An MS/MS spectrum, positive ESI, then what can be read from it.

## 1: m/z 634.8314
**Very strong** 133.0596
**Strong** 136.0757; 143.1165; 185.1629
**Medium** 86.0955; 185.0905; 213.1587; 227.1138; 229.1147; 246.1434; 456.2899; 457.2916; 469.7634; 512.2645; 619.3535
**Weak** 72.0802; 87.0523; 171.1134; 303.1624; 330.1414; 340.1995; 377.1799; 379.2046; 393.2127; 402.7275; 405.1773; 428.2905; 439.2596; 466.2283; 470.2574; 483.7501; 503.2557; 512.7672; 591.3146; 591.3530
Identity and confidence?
Fragments with one fitting formula: 136.0757 C8H10NO+, 72.0802 C4H10N+. Commonly read as 136.0757 (tyrosine immonium), though other structures fit. Eluted at 3.7 min.

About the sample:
Source given for the study: food metagenome
MS platform: maXis
Sample metadata: extract: ethanol-water (19:1); method: C18 reverse phase UHPLC, ESI positive, Bruker maXis impact HD; setting: solid material, frozen; material: Egg_omelet_or_scrambled_egg_made_with_butter
Project: GFOP - Food - Beverage - Data set 1
